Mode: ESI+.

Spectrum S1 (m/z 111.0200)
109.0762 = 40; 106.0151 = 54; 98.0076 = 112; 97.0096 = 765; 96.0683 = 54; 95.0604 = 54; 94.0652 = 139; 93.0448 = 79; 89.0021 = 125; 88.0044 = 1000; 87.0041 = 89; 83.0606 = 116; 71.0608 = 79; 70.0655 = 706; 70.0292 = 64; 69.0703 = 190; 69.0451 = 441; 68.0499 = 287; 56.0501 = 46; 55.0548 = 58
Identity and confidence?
No confident match or formula. It comes off at 6.7 min.

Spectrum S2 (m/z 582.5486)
564.5317 = 239; 523.5269 = 100; 522.5247 = 1000 (C34H68NO2+ (loss of C2H4O2)); 504.5127 = 111 (C34H66NO+ (loss of C2H6O3)); 356.2509 = 67; 355.2461 = 154; 298.3105 = 65 (C19H40NO+); 284.2944 = 427 (C18H38NO+); 280.3000 = 52 (C19H38N+); 270.2792 = 273 (C17H36NO+); 266.2840 = 391 (C18H36N+); 256.2635 = 472 (C16H34NO+); 252.2688 = 128 (C17H34N+); 123.1168 = 48 (C9H15+); 109.1012 = 165 (C8H13+); 99.0443 = 43 (C5H7O2+); 97.1013 = 119 (C7H13+); 95.0856 = 262 (C7H11+); 83.0857 = 143 (C6H11+); 81.0701 = 248 (C6H9+); 71.0859 = 73 (C5H11+); 70.0655 = 86 (C4H8N+); 69.0703 = 96 (C5H9+); 67.0546 = 128 (C5H7+); 60.0449 = 215 (C2H6NO+); 57.0704 = 89 (C4H9+); 55.0548 = 65 (C4H7+)
Annotation?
Ion C36H72NO4+, likely [M+H]+ of C36H71NO4; structure open. A better scan would help confirm this. It comes off at 6.7 min.

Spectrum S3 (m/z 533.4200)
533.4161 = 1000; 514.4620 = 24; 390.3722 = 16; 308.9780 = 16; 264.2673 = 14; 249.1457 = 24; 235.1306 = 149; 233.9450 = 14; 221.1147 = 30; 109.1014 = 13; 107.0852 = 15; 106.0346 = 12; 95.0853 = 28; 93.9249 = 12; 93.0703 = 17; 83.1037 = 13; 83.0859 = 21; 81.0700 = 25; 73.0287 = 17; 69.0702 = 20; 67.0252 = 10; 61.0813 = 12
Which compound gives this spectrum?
By mass alone: 109.1014 C8H13+, 107.0852 C8H11+, 95.0853 C7H11+, 93.0703 C7H9+, 83.0859 C6H11+, 81.0700 C6H9+, 73.0287 C3H5O2+, 69.0702 C5H9+. It comes off at 6.7 min.

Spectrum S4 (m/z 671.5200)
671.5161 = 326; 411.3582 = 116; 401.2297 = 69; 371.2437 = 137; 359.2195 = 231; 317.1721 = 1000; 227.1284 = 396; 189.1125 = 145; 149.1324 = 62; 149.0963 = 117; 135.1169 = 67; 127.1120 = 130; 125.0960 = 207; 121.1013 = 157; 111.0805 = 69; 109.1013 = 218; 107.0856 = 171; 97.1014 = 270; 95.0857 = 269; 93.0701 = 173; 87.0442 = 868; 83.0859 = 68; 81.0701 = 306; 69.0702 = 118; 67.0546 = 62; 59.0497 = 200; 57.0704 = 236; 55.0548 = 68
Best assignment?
By mass alone: 149.1324 C11H17+, 135.1169 C10H15+, 109.1013 C8H13+, 107.0856 C8H11+, 97.1014 C7H13+, 95.0857 C7H11+, 93.0701 C7H9+, 87.0442 C4H7O2+, 83.0859 C6H11+, 81.0701 C6H9+, 69.0702 C5H9+, 67.0546 C5H7+, 59.0497 C3H7O+, 57.0704 C4H9+, 55.0548 C4H7+. Tentative formulas, best first: C37H71N2O8+ 0.13. It comes off at 6.7 min.

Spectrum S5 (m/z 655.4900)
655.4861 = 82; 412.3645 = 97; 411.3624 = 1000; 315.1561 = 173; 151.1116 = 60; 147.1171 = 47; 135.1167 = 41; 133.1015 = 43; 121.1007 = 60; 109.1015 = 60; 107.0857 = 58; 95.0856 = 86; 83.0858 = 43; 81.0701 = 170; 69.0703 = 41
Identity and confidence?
By mass alone: 109.1015 C8H13+, 107.0857 C8H11+, 95.0856 C7H11+, 81.0701 C6H9+. It comes off at 6.6 min.

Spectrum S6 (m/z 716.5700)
518.4944 = 120 (C34H64NO2+ (loss of C6H14O7)); 403.2458 = 108; 369.2289 = 68 (C20H33O6+); 339.2902 = 63 (C21H39O3+); 282.2783 = 67 (C18H36NO+); 264.2683 = 1000 (C18H34N+); 252.2680 = 165 (C17H34N+); 227.1287 = 81 (C12H19O4+); 189.1124 = 66 (C9H17O4+); 125.0961 = 145; 107.0856 = 65 (C8H11+); 97.1013 = 116 (C7H13+); 95.0857 = 152 (C7H11+); 93.0700 = 72 (C7H9+); 83.0856 = 109 (C6H11+); 81.0701 = 147 (C6H9+); 71.0859 = 81 (C5H11+); 69.0704 = 68 (C5H9+); 67.0546 = 67 (C5H7+); 57.0705 = 64 (C4H9+)
Annotation?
Tentatively the lipid HexCer 34:1;O3 (C40H77NO9, [M+H]+). It comes off at 6.6 min.

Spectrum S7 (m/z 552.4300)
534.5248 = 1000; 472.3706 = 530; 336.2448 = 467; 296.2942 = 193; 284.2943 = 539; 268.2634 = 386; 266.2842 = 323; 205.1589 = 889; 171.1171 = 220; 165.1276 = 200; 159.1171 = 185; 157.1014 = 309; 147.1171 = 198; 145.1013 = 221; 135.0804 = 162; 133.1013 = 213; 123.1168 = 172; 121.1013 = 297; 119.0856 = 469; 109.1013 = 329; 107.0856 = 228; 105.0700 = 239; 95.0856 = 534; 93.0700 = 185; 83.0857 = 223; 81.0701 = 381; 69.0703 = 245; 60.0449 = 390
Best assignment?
By mass alone: 171.1171 C13H15+, 159.1171 C12H15+, 157.1014 C12H13+, 147.1171 C11H15+, 145.1013 C11H13+, 123.1168 C9H15+, 119.0856 C9H11+, 109.1013 C8H13+, 107.0856 C8H11+, 105.0700 C8H9+, 95.0856 C7H11+, 93.0700 C7H9+, 83.0857 C6H11+, 81.0701 C6H9+, 69.0703 C5H9+, 60.0449 C2H6NO+. It comes off at 6.7 min.

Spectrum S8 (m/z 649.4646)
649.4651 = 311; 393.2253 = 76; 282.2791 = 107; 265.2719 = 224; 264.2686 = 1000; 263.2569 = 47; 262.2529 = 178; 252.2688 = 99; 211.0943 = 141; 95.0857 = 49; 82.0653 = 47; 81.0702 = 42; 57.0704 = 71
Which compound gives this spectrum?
Composition C36H66NaO8+; not identified further. This ion alone may not settle the call. Much of the strong signal is not assigned to this ion. It comes off at 6.7 min.

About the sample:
Organism or sample type: Homo sapiens
Mass spectrometer: Q Exactive
Study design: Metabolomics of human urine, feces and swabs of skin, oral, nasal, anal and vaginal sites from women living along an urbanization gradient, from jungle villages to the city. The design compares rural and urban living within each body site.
Sample: extract: ethanol-water (9:1); material: anal region; clinical group: healthy; method: C18 positive ESI, Q Exactive
Dataset: Amerindians UrbanizationGradient
